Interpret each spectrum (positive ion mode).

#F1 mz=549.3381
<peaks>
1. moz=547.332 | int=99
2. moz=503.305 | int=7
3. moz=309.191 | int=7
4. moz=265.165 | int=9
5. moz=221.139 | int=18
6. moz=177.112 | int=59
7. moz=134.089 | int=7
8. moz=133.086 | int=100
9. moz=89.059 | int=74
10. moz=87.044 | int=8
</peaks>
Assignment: Low-mass fragments fit 89.059 C4H9O2+, 87.044 C4H7O2+. Possible markers: 89.059 (polyethylene glycol unit). Retention time: 2.9 min.

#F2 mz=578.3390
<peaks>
1. moz=578.338 | int=100 | ann=C24H52NO14+ (precursor)
2. moz=561.313 | int=53 | ann=C24H49O14+ loss of NH3
3. moz=525.286 | int=14
4. moz=427.260 | int=7
5. moz=235.118 | int=8 | ann=C10H19O6+
6. moz=177.110 | int=8
7. moz=133.086 | int=18 | ann=C6H13O3+
8. moz=103.039 | int=8 | ann=C4H7O3+
9. moz=89.059 | int=32 | ann=C4H9O2+
10. moz=87.044 | int=17 | ann=C4H7O2+
</peaks>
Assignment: Best ion formula, uncertain: C24H52NO14+. Retention time: 3.0 min.
Chance of each structure for C24H51NO14 [M+H]+: OCCOCCOCCOCCOCCOCC(O)NC(O)COCCOCCOCCOCCOCCO (12%); something else (88%)

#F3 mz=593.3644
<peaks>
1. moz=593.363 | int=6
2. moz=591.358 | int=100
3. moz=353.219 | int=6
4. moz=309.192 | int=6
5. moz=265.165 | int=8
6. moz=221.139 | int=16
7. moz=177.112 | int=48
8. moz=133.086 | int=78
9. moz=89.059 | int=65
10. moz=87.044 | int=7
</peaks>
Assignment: Low-mass fragments fit 89.059 C4H9O2+, 87.044 C4H7O2+. Possible markers: 89.059 (polyethylene glycol unit). Retention time: 3.0 min.

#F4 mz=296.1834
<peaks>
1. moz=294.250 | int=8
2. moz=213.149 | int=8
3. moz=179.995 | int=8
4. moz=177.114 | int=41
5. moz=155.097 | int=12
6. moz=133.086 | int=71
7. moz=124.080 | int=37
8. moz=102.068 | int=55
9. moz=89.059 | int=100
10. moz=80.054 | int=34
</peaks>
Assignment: Low-mass fragments fit 133.086 C6H13O3+, 89.059 C4H9O2+. Possible markers: 133.086 (polyethylene glycol unit), 89.059 (polyethylene glycol unit). Retention time: 3.0 min.

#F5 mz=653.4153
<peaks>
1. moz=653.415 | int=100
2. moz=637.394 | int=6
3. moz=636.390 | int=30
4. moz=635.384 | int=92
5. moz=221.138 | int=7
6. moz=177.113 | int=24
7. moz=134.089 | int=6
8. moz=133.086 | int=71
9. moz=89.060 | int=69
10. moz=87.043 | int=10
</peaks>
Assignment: Low-mass fragments fit 89.060 C4H9O2+, 87.043 C4H7O2+. Possible markers: 89.060 (polyethylene glycol unit). Retention time: 3.0 min.

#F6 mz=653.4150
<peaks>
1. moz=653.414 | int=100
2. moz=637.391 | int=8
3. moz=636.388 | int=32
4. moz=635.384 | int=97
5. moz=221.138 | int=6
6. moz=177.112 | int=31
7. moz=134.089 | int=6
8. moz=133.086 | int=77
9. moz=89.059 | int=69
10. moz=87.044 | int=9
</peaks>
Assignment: Low-mass fragments fit 89.059 C4H9O2+, 87.044 C4H7O2+. Possible markers: 89.059 (polyethylene glycol unit). Retention time: 3.1 min.

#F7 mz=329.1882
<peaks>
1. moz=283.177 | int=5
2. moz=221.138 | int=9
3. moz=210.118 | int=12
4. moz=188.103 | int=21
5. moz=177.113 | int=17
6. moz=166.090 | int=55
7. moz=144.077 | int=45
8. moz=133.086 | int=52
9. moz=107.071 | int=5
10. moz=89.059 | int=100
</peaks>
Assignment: Low-mass fragments fit 107.071 C4H11O3+, 89.059 C4H9O2+. Possible markers: 89.059 (polyethylene glycol unit). Retention time: 3.1 min.

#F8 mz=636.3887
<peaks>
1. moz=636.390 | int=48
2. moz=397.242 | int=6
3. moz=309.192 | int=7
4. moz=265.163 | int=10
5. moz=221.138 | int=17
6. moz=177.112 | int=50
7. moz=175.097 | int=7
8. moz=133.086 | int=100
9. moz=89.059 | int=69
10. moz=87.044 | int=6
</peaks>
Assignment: Low-mass fragments fit 89.059 C4H9O2+, 87.044 C4H7O2+. Possible markers: 89.059 (polyethylene glycol unit). Retention time: 3.1 min.

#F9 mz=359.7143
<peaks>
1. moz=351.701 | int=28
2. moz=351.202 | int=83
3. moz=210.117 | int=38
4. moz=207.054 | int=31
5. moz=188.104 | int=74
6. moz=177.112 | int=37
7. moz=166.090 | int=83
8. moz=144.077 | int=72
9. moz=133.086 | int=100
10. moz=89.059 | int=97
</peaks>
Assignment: Low-mass fragments fit 89.059 C4H9O2+. Possible markers: 89.059 (polyethylene glycol unit). Retention time: 3.1 min.

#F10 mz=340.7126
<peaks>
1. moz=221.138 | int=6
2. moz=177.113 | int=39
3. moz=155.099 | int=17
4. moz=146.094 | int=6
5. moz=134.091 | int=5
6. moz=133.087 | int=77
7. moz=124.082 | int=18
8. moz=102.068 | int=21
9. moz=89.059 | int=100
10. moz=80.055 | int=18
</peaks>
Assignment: Low-mass fragments fit 133.087 C6H13O3+, 89.059 C4H9O2+. Possible markers: 133.087 (polyethylene glycol unit), 89.059 (polyethylene glycol unit). Retention time: 3.1 min.

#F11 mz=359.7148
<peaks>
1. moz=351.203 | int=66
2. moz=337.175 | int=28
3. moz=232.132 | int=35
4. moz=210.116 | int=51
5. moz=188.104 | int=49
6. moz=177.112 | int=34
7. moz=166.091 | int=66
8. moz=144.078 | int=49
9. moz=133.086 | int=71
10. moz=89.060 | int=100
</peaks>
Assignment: Low-mass fragments fit 89.060 C4H9O2+. Possible markers: 89.060 (polyethylene glycol unit). Retention time: 3.1 min.

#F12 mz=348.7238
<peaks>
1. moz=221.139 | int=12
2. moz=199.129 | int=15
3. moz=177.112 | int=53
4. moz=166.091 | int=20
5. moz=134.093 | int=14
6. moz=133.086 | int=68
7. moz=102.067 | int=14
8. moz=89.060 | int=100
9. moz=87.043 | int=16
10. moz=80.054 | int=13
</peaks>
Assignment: Low-mass fragments fit 133.086 C6H13O3+, 89.060 C4H9O2+, 87.043 C4H7O2+. Possible markers: 133.086 (polyethylene glycol unit), 89.060 (polyethylene glycol unit). Retention time: 3.1 min.

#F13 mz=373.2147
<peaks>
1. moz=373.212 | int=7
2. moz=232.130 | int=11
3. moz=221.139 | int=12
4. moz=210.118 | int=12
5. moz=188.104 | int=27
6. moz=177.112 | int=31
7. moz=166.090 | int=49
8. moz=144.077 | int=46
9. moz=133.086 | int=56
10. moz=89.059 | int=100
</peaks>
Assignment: Probably not a sample metabolite as such: magnesium adduct ion, MgC11H33N4O8+. Retention time: 3.2 min.

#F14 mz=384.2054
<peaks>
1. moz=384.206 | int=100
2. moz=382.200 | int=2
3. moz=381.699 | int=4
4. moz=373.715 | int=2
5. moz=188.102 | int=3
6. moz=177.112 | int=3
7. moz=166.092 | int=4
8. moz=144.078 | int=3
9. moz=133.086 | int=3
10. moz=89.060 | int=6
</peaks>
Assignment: Low-mass fragments fit 89.060 C4H9O2+. Possible markers: 89.060 (polyethylene glycol unit). Retention time: 3.2 min.

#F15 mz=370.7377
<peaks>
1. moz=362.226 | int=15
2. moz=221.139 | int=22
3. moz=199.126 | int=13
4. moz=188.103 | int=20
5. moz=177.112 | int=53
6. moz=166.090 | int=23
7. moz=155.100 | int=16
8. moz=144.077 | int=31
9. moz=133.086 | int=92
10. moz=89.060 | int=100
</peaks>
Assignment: Low-mass fragments fit 133.086 C6H13O3+, 89.060 C4H9O2+. Possible markers: 133.086 (polyethylene glycol unit), 89.060 (polyethylene glycol unit). Retention time: 3.2 min.

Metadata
Source: Homo sapiens
Acquired on: maXis impact HD
Run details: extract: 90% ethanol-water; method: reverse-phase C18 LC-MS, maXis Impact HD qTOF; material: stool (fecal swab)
Data set: American Gut Phase 1 - Metabolomics
